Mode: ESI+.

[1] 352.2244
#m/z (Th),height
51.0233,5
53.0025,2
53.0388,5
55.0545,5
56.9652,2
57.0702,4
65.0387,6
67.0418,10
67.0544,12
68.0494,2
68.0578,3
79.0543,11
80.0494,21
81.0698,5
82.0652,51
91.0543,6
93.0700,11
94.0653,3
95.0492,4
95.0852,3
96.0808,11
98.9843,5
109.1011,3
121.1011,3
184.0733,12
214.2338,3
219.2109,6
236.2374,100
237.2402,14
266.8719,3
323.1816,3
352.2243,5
Composition C16H35NO5P+; not identified further. Likely class: Organic phosphoric acids and derivatives. RT = 10.0 min.
Fragment ions: 352.2243 C16H35NO5P+ precursor; 184.0733 C5H15NO4P+; 98.9843 H4O4P+; 96.0808 C6H10N+; 95.0492 C6H7O+; 93.0700 C7H9+; 91.0543 C7H7+; 82.0652 C5H8N+; 81.0698 C6H9+; 80.0494 C5H6N+; 79.0543 C6H7+; 67.0544 C5H7+; 65.0387 C5H5+; 55.0545 C4H7+; 53.0388 C4H5+; 51.0233 C4H3+

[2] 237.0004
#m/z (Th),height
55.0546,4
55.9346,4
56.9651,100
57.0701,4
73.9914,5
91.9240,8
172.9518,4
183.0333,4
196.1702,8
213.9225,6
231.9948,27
Likely calcium adduct ion: CaC8H9N2O2S+. RT = 10.1 min

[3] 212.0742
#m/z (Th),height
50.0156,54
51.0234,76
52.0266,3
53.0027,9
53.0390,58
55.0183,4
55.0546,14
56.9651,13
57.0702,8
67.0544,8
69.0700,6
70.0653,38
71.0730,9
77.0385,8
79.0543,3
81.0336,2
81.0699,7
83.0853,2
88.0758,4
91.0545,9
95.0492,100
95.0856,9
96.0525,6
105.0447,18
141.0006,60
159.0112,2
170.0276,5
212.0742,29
Tentative composition C10H14NO2S+. RT = 10.1 min.
Fragment ions: 212.0742 C10H14NO2S+ precursor; 170.0276 C7H8NO2S+; 141.0006 C6H5O2S+; 95.0856 C7H11+; 95.0492 C6H7O+; 91.0545 C7H7+; 88.0758 C4H10NO+; 81.0699 C6H9+; 77.0385 C6H5+; 70.0653 C4H8N+; 69.0700 C5H9+; 67.0544 C5H7+; 57.0702 C4H9+; 55.0546 C4H7+; 55.0183 C3H3O+; 53.0390 C4H5+; 53.0027 C3HO+; 51.0234 C4H3+; 50.0156 C4H2+•
Ranked candidates for C10H13NO2S [M+H]+: 1-(benzenesulfonyl)pyrrolidine, O=S(=O)(c1ccccc1)N1CCCC1, p=0.44; other, p=0.56

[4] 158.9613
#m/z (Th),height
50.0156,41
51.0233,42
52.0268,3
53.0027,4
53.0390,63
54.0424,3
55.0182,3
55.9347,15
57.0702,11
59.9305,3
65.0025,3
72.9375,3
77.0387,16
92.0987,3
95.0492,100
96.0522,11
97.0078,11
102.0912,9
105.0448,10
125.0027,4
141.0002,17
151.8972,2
No formula scored well. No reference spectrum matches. RT = 10.1 min

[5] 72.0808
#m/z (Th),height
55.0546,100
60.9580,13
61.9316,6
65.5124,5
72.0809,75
Composition C4H10N+; not identified further. RT = 10.1 min.
Fragment ions: 72.0809 C4H10N+ precursor; 55.0546 C4H7+

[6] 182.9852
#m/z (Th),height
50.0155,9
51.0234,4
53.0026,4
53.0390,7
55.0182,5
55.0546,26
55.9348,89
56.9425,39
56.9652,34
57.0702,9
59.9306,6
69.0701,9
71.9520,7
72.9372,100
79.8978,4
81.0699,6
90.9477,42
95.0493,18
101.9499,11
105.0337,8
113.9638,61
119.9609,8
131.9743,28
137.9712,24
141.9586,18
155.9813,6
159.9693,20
Likely inorganic or metal-containing ion. RT = 10.1 min

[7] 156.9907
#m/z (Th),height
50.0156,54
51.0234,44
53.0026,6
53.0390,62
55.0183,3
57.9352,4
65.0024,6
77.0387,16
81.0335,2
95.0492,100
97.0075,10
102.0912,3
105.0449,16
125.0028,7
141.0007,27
No formula scored well. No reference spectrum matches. RT = 10.1 min

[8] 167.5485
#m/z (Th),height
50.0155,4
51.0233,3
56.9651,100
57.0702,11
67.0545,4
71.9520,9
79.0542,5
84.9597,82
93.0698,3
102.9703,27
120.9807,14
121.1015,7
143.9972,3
Likely inorganic or metal-containing ion. RT = 10.1 min

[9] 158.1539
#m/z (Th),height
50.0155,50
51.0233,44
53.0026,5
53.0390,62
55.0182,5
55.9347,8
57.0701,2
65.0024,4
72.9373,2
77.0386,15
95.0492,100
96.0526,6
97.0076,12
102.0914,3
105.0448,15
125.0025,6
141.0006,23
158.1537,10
Tentative composition C9H20NO+. This spectrum alone may not be enough to confirm it. RT = 10.2 min

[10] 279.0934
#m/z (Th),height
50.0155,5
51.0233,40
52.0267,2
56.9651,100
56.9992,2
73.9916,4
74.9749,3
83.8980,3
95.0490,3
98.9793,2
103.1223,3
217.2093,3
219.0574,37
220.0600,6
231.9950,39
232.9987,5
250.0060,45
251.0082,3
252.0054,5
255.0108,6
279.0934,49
Composition C18H16OP+; not identified further. Some main peaks are unassigned, so the spectrum may be mixed. RT = 10.2 min

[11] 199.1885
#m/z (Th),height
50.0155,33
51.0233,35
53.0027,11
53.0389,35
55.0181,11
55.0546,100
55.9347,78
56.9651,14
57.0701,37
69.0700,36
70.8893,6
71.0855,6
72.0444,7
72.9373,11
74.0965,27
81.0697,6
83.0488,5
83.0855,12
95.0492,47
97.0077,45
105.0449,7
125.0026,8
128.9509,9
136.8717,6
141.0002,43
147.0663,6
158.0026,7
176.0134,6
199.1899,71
C12H24NO+; most likely C12H23NO as [M+H]+. No structure assigned. What was isolated is the M+1 isotope of that ion. RT = 10.2 min

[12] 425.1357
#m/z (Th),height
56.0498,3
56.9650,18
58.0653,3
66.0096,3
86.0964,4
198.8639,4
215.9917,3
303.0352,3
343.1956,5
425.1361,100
Fragments with one fitting formula: 86.0964 C5H12N+, 58.0653 C3H8N+, 56.0498 C3H6N+. No formula scored well. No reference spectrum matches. RT = 10.2 min

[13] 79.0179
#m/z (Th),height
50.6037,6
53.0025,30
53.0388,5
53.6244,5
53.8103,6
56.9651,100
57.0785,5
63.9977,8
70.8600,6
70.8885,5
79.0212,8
Composition C5H3O+; not identified further. May be an in-source fragment. Some main peaks are unassigned, so the spectrum may be mixed. RT = 10.2 min

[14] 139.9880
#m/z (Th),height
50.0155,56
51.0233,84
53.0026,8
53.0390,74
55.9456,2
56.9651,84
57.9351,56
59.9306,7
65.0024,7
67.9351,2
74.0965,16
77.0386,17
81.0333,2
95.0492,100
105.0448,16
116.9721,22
No formula scored well. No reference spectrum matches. RT = 10.2 min

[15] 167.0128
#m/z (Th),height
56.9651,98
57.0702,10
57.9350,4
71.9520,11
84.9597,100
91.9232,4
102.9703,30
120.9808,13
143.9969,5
Likely inorganic or metal-containing ion. RT = 10.2 min

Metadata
Species: Homo sapiens
Acquired on: Q Exactive
Clinical group: first episode psychosis
Material: plasma
Dataset: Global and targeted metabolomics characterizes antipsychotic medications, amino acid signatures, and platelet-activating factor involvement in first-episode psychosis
